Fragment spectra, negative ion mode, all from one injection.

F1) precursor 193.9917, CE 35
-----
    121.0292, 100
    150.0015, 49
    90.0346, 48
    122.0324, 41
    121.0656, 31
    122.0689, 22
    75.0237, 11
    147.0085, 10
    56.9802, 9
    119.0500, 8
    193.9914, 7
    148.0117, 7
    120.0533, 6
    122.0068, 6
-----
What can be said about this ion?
Composition C8H4NO3S-; not identified further. This scan alone may not settle the call. Much of the strong signal is not assigned to this ion. The spectrum may be mixed. Observed at 507 s.

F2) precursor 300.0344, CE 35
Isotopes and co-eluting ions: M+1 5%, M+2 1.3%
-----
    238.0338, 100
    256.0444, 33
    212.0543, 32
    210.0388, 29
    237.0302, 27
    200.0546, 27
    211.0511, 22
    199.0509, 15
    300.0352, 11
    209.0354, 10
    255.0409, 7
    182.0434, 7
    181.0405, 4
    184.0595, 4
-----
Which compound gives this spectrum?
Composition C14H7N2O6-; not identified further. The selected precursor is its M+1 isotope peak. Observed at 538 s.

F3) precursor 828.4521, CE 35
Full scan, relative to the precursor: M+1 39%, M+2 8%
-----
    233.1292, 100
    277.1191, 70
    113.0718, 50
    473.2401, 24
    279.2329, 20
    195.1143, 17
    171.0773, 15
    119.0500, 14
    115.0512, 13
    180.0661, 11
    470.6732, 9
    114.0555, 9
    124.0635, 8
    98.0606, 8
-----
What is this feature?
Unknown. Observed at 542 s.

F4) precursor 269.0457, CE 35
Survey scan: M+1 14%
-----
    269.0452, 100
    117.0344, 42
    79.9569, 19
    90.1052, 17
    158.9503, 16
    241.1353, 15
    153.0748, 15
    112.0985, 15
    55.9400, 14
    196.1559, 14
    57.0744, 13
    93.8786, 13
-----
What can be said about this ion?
Ion C15H9O5-, likely [M-H]- of C15H10O5; structure open. Much of the strong signal is not assigned to this ion. Observed at 547 s.

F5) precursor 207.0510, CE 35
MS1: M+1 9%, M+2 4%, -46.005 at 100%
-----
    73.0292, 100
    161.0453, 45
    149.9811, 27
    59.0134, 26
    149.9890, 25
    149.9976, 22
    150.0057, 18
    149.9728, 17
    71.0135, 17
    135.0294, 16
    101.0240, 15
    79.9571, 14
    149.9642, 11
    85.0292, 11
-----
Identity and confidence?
Composition C7H11O7-; not identified further. This scan alone may not settle the call. Observed at 548 s.
Annotated peaks: 59.0134: C2H3O2- | 71.0135: C3H3O2- | 73.0292: C3H5O2- | 85.0292: C4H5O2- | 101.0240: C4H5O3- | 135.0294: C4H7O5- | 161.0453: C6H9O5-

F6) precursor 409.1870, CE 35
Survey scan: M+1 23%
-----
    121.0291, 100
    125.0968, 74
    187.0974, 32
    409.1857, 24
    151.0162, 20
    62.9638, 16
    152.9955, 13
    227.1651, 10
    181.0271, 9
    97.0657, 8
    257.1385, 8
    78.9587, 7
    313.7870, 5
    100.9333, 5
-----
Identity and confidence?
Ion formula probably C21H29O8-. Observed at 551 s.
Annotated peaks: 97.0657: C6H9O- | 121.0291: C7H5O2- | 125.0968: C8H13O- | 187.0974: C9H15O4- | 227.1651: C13H23O3- | 257.1385: C13H21O5- | 409.1857: C21H29O8- precursor

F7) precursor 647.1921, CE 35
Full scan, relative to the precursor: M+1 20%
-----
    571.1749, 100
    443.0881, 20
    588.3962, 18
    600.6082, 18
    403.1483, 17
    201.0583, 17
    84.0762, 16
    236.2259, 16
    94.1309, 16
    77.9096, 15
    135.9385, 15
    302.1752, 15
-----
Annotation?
Tentative formulas, best first: C19H40N2O20P- 0.14. Observed at 567 s.

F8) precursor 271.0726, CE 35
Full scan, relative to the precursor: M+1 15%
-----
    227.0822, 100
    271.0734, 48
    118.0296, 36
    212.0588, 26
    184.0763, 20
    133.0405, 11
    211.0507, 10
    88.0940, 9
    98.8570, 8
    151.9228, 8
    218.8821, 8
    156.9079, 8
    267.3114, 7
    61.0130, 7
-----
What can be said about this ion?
Ion formula probably C14H11N2O4-. Observed at 579 s.
Annotated peaks: 118.0296: C7H4NO- | 133.0405: C7H5N2O- | 184.0763: C12H10NO- | 211.0507: C12H7N2O2- | 212.0588: C12H8N2O2-• | 227.0822: C13H11N2O2- | 271.0734: C14H11N2O4- precursor

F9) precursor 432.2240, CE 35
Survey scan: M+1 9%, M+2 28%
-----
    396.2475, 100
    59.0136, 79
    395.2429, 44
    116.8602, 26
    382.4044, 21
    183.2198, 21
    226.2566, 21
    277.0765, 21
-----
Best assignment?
Ion formula probably C22H36ClO6-. The selected precursor is its M+1 isotope peak. Observed at 585 s.

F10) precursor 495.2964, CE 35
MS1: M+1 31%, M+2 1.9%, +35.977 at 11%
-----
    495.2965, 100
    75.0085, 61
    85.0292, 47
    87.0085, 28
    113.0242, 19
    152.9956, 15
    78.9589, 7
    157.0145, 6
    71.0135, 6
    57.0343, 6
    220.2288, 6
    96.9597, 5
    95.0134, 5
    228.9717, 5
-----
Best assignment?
[M-H]- of C27H44O8; a weak lead is Pregnanediol glucuronide, CC(O)C1CCC2C3CCC4CC(OC5OC(C(=O)O)C(O)C(O)C5O)CCC4(C)C3CCC12C or something close to it. Likely class: Steroids and steroid derivatives. Observed at 610 s.
Annotated peaks: 57.0343: C3H5O- | 71.0135: C3H3O2- | 75.0085: C2H3O3- | 85.0292: C4H5O2- | 87.0085: C3H3O3- | 95.0134: C5H3O2- | 113.0242: C5H5O3- | 157.0145: C6H5O5- | 495.2965: C27H43O8- precursor
Chance of each structure for C27H44O8 [M-H]-: Pregnanediol glucuronide, CC(O)C1CCC2C3CCC4CC(OC5OC(C(=O)O)C(O)C(O)C5O)CCC4(C)C3CCC12C 0.55 | CCC1CCC2C3CCC4CC(O)(OC5OC(C(=O)O)C(O)C(O)C5O)CCC4(C)C3CCC12C 0.06 | CC1CC2CC(OC3OC(C(=O)O)C(O)C(O)C3O)CCC2(C)C2CCC3(C)C(CCC3(C)O)C12 0.06 | CC(O)C1CCC2C3CCC4CC(OC5C(O)OC(C(=O)O)C(O)C5O)CCC4(C)C3CCC12C 0.03 | not listed 0.30

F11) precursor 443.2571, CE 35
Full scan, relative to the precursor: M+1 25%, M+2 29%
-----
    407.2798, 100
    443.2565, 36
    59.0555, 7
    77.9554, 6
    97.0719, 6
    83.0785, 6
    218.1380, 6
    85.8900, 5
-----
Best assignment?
Tentatively cholic acid, CC(CCC(=O)O)C1CCC2C3C(O)CC4CC(O)CCC4(C)C3CC(O)C12C (C24H40O5, [M+Cl]-). Likely class: Steroids and steroid derivatives. Observed at 611 s.
Annotated peaks: 407.2798: C24H39O5- | 443.2565: C24H40ClO5- precursor
Chance of each structure for C24H40O5 [M+Cl]-: cholic acid, CC(CCC(=O)O)C1CCC2C3C(O)CC4CC(O)CCC4(C)C3CC(O)C12C 0.56 | Muricholic acid, CC(CCC(=O)O)C1CCC2C3C(O)C(O)C4CC(O)CCC4(C)C3CCC12C 0.04 | 1,3,12-Trihydroxycholan-24-oic acid, CC(CCC(=O)O)C1CCC2C3CCC4CC(O)CC(O)C4(C)C3CC(O)C12C 0.03 | not listed 0.37

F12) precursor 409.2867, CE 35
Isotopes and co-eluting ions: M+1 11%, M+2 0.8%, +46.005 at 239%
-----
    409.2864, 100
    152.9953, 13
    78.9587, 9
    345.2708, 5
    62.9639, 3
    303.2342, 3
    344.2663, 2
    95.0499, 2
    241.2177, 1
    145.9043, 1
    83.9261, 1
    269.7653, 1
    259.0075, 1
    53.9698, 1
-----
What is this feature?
Neutral losses: CH2O2 + H2O to 345.2708. Observed at 611 s.

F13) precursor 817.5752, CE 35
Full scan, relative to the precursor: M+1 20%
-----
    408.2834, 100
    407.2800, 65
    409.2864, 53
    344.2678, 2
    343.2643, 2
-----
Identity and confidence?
Composition C48H79O10-; not identified further. The selected precursor is its M+2 isotope peak. Observed at 612 s.

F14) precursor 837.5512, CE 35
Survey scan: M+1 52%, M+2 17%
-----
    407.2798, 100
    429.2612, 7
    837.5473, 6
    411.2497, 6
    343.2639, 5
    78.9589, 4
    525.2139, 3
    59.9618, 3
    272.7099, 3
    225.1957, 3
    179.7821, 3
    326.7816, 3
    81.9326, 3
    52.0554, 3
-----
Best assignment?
Ion formula probably C48H78NaO10-. Another ion of the same compound would help confirm this. Observed at 613 s.
Annotated peaks: 343.2639: C23H35O2- | 407.2798: C24H39O5- | 411.2497: C24H36NaO4- | 429.2612: C24H38NaO5- | 837.5473: C48H78NaO10- precursor

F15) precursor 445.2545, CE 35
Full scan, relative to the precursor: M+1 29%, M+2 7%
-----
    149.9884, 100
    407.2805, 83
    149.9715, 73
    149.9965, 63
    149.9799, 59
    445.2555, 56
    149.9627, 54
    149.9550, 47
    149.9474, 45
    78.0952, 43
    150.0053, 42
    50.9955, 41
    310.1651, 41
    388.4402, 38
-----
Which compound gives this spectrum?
Ion formula probably C24H40ClO5-. The selected precursor is its M+2 isotope peak. Observed at 614 s.

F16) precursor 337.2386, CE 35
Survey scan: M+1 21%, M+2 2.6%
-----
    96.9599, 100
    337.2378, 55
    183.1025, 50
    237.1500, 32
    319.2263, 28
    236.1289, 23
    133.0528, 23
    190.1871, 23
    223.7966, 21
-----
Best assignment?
Composition C20H33O4-; not identified further. Observed at 619 s.

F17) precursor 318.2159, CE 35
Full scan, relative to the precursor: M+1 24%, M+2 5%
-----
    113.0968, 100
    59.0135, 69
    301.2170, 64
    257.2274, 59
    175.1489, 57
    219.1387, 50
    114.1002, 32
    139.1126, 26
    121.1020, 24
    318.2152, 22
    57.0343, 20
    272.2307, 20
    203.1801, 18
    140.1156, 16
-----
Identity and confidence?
Ion formula probably C20H29O3-. The selected precursor is its M+1 isotope peak. Observed at 631 s.

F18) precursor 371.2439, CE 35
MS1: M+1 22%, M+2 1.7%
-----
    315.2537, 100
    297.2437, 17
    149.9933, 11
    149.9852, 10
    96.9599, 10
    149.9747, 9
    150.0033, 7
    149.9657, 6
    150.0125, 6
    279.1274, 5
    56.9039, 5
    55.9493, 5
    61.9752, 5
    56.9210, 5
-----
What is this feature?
Composition C20H35O6-; not identified further. This scan alone may not settle the call. Observed at 633 s.
Annotated peaks: 297.2437: C18H33O3- | 315.2537: C18H35O4-

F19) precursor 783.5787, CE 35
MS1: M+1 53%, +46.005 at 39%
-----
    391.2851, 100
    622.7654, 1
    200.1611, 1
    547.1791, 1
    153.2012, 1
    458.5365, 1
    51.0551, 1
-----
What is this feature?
Ion formula probably C48H79O8-. Observed at 638 s.
Annotated peaks: 391.2851: C24H39O4-

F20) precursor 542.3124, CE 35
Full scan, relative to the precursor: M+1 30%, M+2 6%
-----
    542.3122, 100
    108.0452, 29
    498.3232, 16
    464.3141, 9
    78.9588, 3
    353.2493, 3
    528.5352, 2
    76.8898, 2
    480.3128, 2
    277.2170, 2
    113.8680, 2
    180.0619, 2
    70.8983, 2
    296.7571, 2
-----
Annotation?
Ion C31H44NO7-, likely [M-H]- of C31H45NO7; structure open. Observed at 640 s.

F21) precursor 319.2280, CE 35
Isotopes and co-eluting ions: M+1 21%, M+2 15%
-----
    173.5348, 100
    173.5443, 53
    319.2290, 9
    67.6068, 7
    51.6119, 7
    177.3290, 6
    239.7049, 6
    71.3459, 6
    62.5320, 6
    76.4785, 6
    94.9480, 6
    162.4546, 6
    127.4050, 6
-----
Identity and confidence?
Composition C20H31O3-; not identified further. This scan alone may not settle the call. Much of the strong signal is not assigned to this ion. Observed at 649 s.

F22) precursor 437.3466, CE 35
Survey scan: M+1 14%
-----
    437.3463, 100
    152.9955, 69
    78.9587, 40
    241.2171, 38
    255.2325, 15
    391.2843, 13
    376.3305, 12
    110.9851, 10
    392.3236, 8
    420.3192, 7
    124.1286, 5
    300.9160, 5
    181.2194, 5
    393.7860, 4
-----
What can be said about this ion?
Composition C26H46NO4-; not identified further. The selected precursor is its M+1 isotope peak. Observed at 653 s.

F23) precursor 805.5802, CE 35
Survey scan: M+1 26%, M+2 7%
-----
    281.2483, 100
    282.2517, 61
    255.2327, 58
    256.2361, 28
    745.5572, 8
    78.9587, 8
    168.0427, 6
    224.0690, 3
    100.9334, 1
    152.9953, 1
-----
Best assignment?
Likely the lipid PC 34:1 (C42H82NO8P, [M+HCOO]-). The selected precursor is its M+1 isotope peak. Observed at 702 s.

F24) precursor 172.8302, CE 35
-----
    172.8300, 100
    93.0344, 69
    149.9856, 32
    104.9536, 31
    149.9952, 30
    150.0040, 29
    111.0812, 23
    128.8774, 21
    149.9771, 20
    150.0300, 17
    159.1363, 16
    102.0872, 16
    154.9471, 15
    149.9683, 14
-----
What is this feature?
Unassigned. The spectrum may be mixed. Observed at 726 s.

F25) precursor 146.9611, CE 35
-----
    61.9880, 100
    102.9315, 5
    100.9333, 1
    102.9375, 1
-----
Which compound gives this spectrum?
Likely inorganic or metal-containing ion. The spectrum may be mixed. Observed at 729 s.

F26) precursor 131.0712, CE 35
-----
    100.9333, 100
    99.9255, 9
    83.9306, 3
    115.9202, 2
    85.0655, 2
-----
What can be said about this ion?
Likely inorganic or metal-containing ion. The spectrum may be mixed. Observed at 765 s.

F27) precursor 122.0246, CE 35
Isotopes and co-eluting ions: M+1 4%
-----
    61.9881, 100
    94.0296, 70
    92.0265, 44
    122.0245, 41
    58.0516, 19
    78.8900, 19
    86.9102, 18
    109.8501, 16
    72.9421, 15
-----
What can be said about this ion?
Ion formula probably C6H4NO2-. This scan alone may not settle the call. Observed at 800 s.

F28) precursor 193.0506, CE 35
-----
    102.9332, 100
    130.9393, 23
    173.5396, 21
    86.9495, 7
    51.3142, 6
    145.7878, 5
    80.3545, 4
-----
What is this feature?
Ion formula probably C10H9O4-. Much of the strong signal is not assigned to this ion. The spectrum may be mixed. Observed at 811 s.

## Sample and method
Source: Homo sapiens
Instrument: Thermo Fusion Tribrid Orbitrap
This injection: treatment: before FMT-AID; clinical group: ulcerative colitis; material: colon biopsy; sample source: Biopsy; chromatography: Reversed phase; ACQUITY UPLC CSH C18 (100 x 1 mm, 1.7 um)
Project: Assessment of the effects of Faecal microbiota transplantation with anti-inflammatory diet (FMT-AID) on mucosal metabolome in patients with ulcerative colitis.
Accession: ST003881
